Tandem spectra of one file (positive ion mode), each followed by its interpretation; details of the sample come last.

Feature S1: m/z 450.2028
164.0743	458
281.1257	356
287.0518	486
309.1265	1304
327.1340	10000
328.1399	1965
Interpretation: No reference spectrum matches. No formula scored well. Retention time: 4.8 min.

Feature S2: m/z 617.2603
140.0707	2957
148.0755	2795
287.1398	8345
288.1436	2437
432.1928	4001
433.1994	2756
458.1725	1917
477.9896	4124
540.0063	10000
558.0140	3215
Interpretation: Ion C33H37N4O8+, likely [M+H]+ of C33H36N4O8; structure open. Retention time: 4.9 min.

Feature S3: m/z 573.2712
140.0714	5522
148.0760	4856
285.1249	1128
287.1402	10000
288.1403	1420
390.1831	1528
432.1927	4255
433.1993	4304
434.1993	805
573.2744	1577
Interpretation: The ion at 287.1402 would be the monomer if this is a proton-bound dimer. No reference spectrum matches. No formula scored well. By mass alone: 140.0714 C7H10NO2+. Retention time: 5.0 min.

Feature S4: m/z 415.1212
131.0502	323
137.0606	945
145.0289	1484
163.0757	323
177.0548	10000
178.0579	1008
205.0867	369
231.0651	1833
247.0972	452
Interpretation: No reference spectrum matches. No formula scored well. Retention time: 5.4 min.

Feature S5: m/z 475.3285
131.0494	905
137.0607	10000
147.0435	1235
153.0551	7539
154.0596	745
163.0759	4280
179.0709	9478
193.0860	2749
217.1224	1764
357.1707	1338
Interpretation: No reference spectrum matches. Tentative formulas, best first: C26H43N4O4+ (score 0.08, explains 86%). By mass alone: 137.0607 C8H9O2+. Retention time: 5.5 min.

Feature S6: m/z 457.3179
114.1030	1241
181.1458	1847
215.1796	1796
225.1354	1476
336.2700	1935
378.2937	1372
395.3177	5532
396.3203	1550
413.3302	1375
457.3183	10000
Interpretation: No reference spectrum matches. Tentative formulas, best first: C26H41N4O3+ (score 0.25, explains 71%). Losses from the precursor: CO2 to 413.3302. By mass alone: 114.1030 C5H12N3+. Retention time: 6.2 min.

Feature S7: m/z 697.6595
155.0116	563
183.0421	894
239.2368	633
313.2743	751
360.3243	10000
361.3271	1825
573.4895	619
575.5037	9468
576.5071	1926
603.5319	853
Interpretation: Best ion formula, uncertain: C44H86N2NaO2+. Much of the strong signal is not assigned to this ion. Retention time: 9.7 min.

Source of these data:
Source given for the study: food metagenome
Acquired on: maXis
Preparation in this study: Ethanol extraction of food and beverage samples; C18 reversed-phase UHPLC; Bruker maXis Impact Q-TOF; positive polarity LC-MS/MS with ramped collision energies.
Material: food and beverage
Method: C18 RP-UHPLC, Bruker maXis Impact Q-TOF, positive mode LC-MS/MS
Extract: ethanol
Title: Global Foodomics dataset 3500
